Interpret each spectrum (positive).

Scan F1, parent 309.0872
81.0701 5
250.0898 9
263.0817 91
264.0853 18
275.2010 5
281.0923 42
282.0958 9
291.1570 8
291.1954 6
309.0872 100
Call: [M+H]+ of C17H12N2O4, probably Flazin, O=C(O)c1cc2c([nH]c3ccccc32)c(-c2ccc(CO)o2)n1. Retention time: 3.5 min.
Chance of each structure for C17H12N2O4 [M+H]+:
  Flazin, O=C(O)c1cc2c([nH]c3ccccc32)c(-c2ccc(CO)o2)n1 0.77
  not listed 0.23
Fragment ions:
  309.0872: precursor
  281.0923: C16H13N2O3+
  263.0817: C16H11N2O2+

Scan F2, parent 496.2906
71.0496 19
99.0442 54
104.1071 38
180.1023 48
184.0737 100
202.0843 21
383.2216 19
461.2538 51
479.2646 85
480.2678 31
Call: Candidate ion formulas, none certain: C26H42NO8+ 0.83. If C26H42NO8+: fragment formulas: 479.2646 C26H39O8+, 461.2538 C26H37O7+, 383.2216 C24H31O4+, 180.1023 C10H14NO2+, 99.0442 C5H7O2+, 71.0496 C4H7O+. Losses from the precursor: NH3 to 479.2646, H2O + NH3 to 461.2538. Retention time: 3.5 min.

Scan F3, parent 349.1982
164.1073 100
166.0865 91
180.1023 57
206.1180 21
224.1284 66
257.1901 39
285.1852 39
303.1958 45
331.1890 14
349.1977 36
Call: Losses from the precursor: H2O to 331.1890. Low-mass fragments fit 164.1073 C10H14NO+. Retention time: 3.5 min.

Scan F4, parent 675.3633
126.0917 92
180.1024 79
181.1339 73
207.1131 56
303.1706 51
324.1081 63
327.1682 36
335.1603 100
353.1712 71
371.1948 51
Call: Low-mass fragments fit 126.0917 C7H12NO+. Retention time: 3.5 min.

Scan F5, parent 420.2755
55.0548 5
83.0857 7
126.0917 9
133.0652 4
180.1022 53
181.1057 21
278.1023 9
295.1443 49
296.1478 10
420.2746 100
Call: Low-mass fragments fit 126.0917 C7H12NO+, 83.0857 C6H11+, 55.0548 C4H7+. Retention time: 3.5 min.

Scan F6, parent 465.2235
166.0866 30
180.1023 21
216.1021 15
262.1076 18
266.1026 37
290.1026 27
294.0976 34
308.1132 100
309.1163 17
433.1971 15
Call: Candidate ion formulas, none certain: C23H33N2O8+ 0.46. Losses from the precursor: CH4O to 433.1971. Retention time: 3.5 min.

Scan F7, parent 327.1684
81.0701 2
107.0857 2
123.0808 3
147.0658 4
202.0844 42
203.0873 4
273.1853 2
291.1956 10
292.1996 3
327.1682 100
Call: Low-mass fragments fit 147.0658 C6H11O4+, 123.0808 C8H11O+, 107.0857 C8H11+, 81.0701 C6H9+. Retention time: 3.5 min.

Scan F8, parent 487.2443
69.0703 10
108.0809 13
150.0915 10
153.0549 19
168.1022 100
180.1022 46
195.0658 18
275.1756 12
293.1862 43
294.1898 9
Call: Candidate ion formulas, none certain: C26H35N2O7+ 0.56. If C26H35N2O7+: main product ions: 293.1862 C16H25N2O3+, 275.1756 C16H23N2O2+, 195.0658 C10H11O4+, 180.1022 C10H14NO2+, 168.1022 C9H14NO2+, 153.0549 C8H9O3+, 150.0915 C9H12NO+, 108.0809 C7H10N+, 69.0703 C5H9+. Retention time: 3.5 min.

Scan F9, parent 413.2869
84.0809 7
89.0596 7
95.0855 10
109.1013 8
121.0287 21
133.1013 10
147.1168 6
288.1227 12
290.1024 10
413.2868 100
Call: Low-mass fragments fit 147.1168 C11H15+, 133.1013 C10H13+, 109.1013 C8H13+, 95.0855 C7H11+, 89.0596 C4H9O2+, 84.0809 C5H10N+. Commonly read as 89.0596 (polyethylene glycol unit), 84.0809 (lysine or pipecolate immonium), though other structures fit. Retention time: 3.5 min.

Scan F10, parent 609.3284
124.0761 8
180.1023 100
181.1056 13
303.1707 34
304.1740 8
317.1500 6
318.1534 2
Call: Tentative composition C33H45N4O7+. Class: Tetrapyrroles and derivatives. Retention time: 3.6 min.
Fragment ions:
  317.1500: C17H21N2O4+
  303.1707: C17H23N2O3+
  180.1023: C10H14NO2+
  124.0761: C7H10NO+

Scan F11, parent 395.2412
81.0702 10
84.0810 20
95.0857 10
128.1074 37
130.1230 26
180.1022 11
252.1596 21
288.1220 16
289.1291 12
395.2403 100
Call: Low-mass fragments fit 130.1230 C7H16NO+, 128.1074 C7H14NO+, 95.0857 C7H11+, 84.0810 C5H10N+, 81.0702 C6H9+. Commonly read as 84.0810 (lysine or pipecolate immonium), though other structures fit. Retention time: 3.6 min.

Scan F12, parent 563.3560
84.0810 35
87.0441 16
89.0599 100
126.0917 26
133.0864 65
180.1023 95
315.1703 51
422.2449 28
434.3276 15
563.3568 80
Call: Low-mass fragments fit 133.0864 C6H13O3+, 126.0917 C7H12NO+, 89.0599 C4H9O2+, 87.0441 C4H7O2+, 84.0810 C5H10N+. Commonly read as 133.0864 (polyethylene glycol unit), 89.0599 (polyethylene glycol unit), 84.0810 (lysine or pipecolate immonium), though other structures fit. Retention time: 3.6 min.

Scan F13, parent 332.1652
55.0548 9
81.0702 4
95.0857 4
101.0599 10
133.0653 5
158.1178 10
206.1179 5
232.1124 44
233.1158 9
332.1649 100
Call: C22H22NO2+; most likely C22H22NO2 as [M]+. No structure assigned. A better scan would help confirm this. Retention time: 3.6 min.
Chance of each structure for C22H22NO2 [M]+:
  5-(3,5-diphenylpyridin-1-ium-1-yl)pentanoic acid, O=C(O)CCCC[n+]1cc(-c2ccccc2)cc(-c2ccccc2)c1 0.39
  O=C(O)CCCC[n+]1ccc(C=Cc2cccc3ccccc23)cc1 (in silico) 0.05
  not listed 0.56
Fragment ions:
  332.1649: precursor
  232.1124: C17H14N+
  206.1179: C12H16NO2+
  133.0653: C9H9O+
  101.0599: C5H9O2+
  95.0857: C7H11+
  81.0702: C6H9+
  55.0548: C4H7+

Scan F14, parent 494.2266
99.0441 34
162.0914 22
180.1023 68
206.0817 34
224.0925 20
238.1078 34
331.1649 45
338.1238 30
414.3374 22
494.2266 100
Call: C25H33N3NaO6+; most likely C25H33N3O6 as [M+Na]+. No structure assigned. Another ion of the same compound would help confirm this. Retention time: 3.6 min.
Fragment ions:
  494.2266: precursor
  338.1238: C17H19N2NaO4+•
  331.1649: C18H23N2O4+
  238.1078: C12H16NO4+
  224.0925: C11H14NO4+
  206.0817: C11H12NO3+
  180.1023: C10H14NO2+
  162.0914: C10H12NO+
  99.0441: C5H7O2+

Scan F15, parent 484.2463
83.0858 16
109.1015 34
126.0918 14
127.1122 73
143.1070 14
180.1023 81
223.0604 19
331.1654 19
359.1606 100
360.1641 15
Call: Low-mass fragments fit 143.1070 C8H15O2+, 127.1122 C8H15O+, 126.0918 C7H12NO+, 109.1015 C8H13+, 83.0858 C6H11+. Retention time: 3.6 min.

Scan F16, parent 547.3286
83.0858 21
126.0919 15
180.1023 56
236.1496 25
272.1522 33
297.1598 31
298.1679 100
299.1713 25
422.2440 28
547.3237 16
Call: C32H43N4O4+; most likely C32H42N4O4 as [M+H]+. No structure assigned. A better scan would help confirm this. Retention time: 3.6 min.
Fragment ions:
  547.3237: precursor
  422.2440: C25H32N3O3+
  298.1679: C18H22N2O2+•
  297.1598: C18H21N2O2+
  272.1522: C16H20N2O2+•
  180.1023: C10H14NO2+
  126.0919: C7H12NO+
  83.0858: C6H11+

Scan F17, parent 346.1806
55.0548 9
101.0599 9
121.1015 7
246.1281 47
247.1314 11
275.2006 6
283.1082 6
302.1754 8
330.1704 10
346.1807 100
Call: Candidate ion formulas, none certain: C23H24NO2+ 0.31. Low-mass fragments fit 121.1015 C9H13+, 101.0599 C5H9O2+, 55.0548 C4H7+. Retention time: 3.6 min.

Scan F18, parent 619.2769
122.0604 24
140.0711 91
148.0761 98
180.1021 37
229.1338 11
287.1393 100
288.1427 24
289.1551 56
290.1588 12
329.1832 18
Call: C33H39N4O8+; most likely C33H38N4O8 as [M+H]+. No structure assigned. Retention time: 3.6 min.
Chance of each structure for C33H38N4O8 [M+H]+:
  C=CC1=C(C)C(Cc2[nH]c(C3c4[nH]c(CC5NC(=O)C(C)=C5CCO)c(C)c4C(=O)C3C(=O)O)c(CCC(=O)O)c2C)NC1=O (in silico) 0.19
  not listed 0.81
Fragment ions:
  329.1832: C14H25N4O5+
  289.1551: C16H21N2O3+
  287.1393: C16H19N2O3+
  229.1338: C14H17N2O+
  180.1021: C10H14NO2+
  148.0761: C9H10NO+
  140.0711: C7H10NO2+
  122.0604: C7H8NO+

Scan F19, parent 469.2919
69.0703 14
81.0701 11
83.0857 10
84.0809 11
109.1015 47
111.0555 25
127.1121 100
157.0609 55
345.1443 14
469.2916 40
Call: Low-mass fragments fit 157.0609 C6H9N2O3+, 127.1121 C8H15O+, 111.0555 C5H7N2O+, 109.1015 C8H13+, 84.0809 C5H10N+, 83.0857 C6H11+, 81.0701 C6H9+, 69.0703 C5H9+. Retention time: 3.6 min.

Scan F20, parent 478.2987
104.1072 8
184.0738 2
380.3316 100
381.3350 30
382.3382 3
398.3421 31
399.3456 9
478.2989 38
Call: Tentative composition C27H44NO4S+. Retention time: 3.7 min.
Fragment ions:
  478.2989: precursor
  398.3421: C27H44NO+
  380.3316: C27H42N+
  104.1072: C5H14NO+

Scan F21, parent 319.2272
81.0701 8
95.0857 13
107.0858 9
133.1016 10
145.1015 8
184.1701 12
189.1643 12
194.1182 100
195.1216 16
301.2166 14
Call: The ion is C20H31O3+. Some main peaks are unassigned, so the spectrum may be mixed. Retention time: 3.7 min.

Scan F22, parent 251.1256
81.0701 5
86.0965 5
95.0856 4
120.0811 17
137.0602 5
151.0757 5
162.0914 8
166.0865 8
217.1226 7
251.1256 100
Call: Low-mass fragments fit 120.0811 C8H10N+, 95.0856 C7H11+, 86.0965 C5H12N+, 81.0701 C6H9+. Commonly read as 120.0811 (phenylalanine immonium), 86.0965 (leucine or isoleucine immonium), though other structures fit. Retention time: 3.7 min.

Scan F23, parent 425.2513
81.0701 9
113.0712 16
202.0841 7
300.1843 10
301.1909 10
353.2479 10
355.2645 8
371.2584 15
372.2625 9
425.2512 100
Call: Low-mass fragments fit 113.0712 C5H9N2O+, 81.0701 C6H9+. Retention time: 3.7 min.

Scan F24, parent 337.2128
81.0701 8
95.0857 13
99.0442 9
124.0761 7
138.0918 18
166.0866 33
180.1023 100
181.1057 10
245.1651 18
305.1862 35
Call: Candidate ion formulas, none certain: C18H29N2O4+ 0.65. If right, neutral C18H28N2O4, [M+H]+. If C18H29N2O4+: fragments: 305.1862 C17H25N2O3+, 245.1651 C15H21N2O+, 180.1023 C10H14NO2+, 166.0866 C9H12NO2+, 138.0918 C8H12NO+, 124.0761 C7H10NO+, 99.0442 C5H7O2+, 95.0857 C7H11+, 81.0701 C6H9+. Losses from the precursor: CH4O to 305.1862. Retention time: 3.7 min.

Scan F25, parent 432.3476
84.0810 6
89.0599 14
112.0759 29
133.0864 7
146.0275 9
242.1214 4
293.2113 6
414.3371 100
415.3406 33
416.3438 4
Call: [M+H]+ of C27H45NO3; a weak lead is CC1CNC2C(C)C3C(CC4C5CCC6CC(O)CCC6(C)C5CCC43C)OC2(O)C1 or something close to it. Retention time: 3.7 min.
Chance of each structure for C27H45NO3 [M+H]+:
  CC1CNC2C(C)C3C(CC4C5CCC6CC(O)CCC6(C)C5CCC43C)OC2(O)C1 0.35
  CC1CNC2(CC1O)OC1CC3C4CCC5CC(O)CCC5(C)C4CCC3(C)C1C2C 0.06
  Peimine, CC1CCC2N(C1)CC1C3CC4C(CC(O)C5CC(O)CCC54C)C3CCC1C2(C)O 0.03
  not listed 0.56
Fragment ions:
  414.3371: C27H44NO2+
  293.2113: C18H29O3+
  112.0759: C6H10NO+
  84.0810: C5H10N+

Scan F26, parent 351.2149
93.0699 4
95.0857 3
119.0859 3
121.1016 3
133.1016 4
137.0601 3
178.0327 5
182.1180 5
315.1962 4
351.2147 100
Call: C18H32NaO5+; most likely C18H32O5 as [M+Na]+. No structure assigned. Another ion of the same compound would help confirm this. Retention time: 3.7 min.
Fragment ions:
  351.2147: precursor
  137.0601: C8H9O2+
  133.1016: C10H13+
  121.1016: C9H13+
  119.0859: C9H11+
  95.0857: C7H11+
  93.0699: C7H9+

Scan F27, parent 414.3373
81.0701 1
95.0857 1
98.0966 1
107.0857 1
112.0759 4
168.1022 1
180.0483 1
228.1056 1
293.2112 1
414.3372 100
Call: Tentative composition C27H44NO2+. Retention time: 3.7 min.
Fragment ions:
  414.3372: precursor
  168.1022: C9H14NO2+
  112.0759: C6H10NO+
  107.0857: C8H11+
  98.0966: C6H12N+
  95.0857: C7H11+
  81.0701: C6H9+

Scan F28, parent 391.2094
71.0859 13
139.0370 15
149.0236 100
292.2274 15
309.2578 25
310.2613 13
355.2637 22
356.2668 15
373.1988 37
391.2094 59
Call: C20H32NaO6+; most likely C20H32O6 as [M+Na]+. No structure assigned. Retention time: 3.7 min.
Fragment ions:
  391.2094: precursor
  373.1988: C20H30NaO5+
  149.0236: C8H5O3+
  139.0370: C5H8NaO3+
  71.0859: C5H11+

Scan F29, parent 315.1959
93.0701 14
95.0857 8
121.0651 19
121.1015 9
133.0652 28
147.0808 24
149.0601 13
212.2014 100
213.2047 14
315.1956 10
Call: The ion is C20H27O3+. Another ion of the same compound would help confirm this. Some main peaks are unassigned, so the spectrum may be mixed. Retention time: 3.7 min.

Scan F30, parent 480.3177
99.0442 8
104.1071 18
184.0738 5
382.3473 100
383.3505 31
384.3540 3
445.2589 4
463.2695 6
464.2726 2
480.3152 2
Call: Low-mass fragments fit 104.1071 C5H14NO+, 99.0442 C5H7O2+. Commonly read as 104.1071 (choline), though other structures fit. Retention time: 3.7 min.

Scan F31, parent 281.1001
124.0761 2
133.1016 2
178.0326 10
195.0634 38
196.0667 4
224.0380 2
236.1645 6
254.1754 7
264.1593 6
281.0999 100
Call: Tentative composition C12H18NaO6+. Retention time: 3.7 min.
Fragment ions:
  281.0999: precursor
  195.0634: C8H12NaO4+
  133.1016: C10H13+

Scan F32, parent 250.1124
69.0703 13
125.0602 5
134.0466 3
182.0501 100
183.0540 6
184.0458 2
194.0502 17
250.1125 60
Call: [M+H]+ of C11H15N5S; best candidate, uncertain: N-(3-methylbut-2-enyl)-2-methylsulfanyl-7H-purin-6-amine, CSc1nc(NCC=C(C)C)c2[nH]cnc2n1. Retention time: 3.7 min.
Chance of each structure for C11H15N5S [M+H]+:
  N-(3-methylbut-2-enyl)-2-methylsulfanyl-7H-purin-6-amine, CSc1nc(NCC=C(C)C)c2[nH]cnc2n1 0.62
  not listed 0.38
Fragment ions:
  250.1125: precursor
  194.0502: C7H8N5S+
  182.0501: C6H8N5S+
  69.0703: C5H9+

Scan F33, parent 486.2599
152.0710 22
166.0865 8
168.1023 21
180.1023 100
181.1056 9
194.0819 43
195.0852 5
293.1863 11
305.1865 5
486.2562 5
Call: C26H36N3O6+; most likely C26H35N3O6 as [M+H]+. No structure assigned. Retention time: 3.7 min.
Chance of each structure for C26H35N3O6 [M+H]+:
  CCC1C(=O)NC(Cc2[nH]c(Cc3[nH]c(C=O)c(C)c3CCC(=O)O)c(CCC(=O)O)c2C)C1C (in silico) 0.12
  not listed 0.88
Fragment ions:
  486.2562: precursor
  305.1865: C17H25N2O3+
  293.1863: C16H25N2O3+
  194.0819: C10H12NO3+
  180.1023: C10H14NO2+
  168.1023: C9H14NO2+
  166.0865: C9H12NO2+
  152.0710: C8H10NO2+

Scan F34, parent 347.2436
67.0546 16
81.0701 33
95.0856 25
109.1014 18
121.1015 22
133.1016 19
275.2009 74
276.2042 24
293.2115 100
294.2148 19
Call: C18H35O6+; most likely C18H34O6 as [M+H]+. No structure assigned. Retention time: 3.8 min.
Chance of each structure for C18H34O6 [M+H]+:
  Phloionic acid, O=C(O)CCCCCCCC(O)C(O)CCCCCCCC(=O)O 0.30
  not listed 0.70
Fragment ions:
  293.2115: C18H29O3+
  275.2009: C18H27O2+
  133.1016: C10H13+
  121.1015: C9H13+
  109.1014: C8H13+
  95.0856: C7H11+
  81.0701: C6H9+
  67.0546: C5H7+

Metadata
Organism or sample type: Homo sapiens
Instrument: Q Exactive
Treatment: vegan diet
Material form: lyophilized
Method: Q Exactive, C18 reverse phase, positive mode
Material: feces
Extract: methanol-water (1:1)
Project: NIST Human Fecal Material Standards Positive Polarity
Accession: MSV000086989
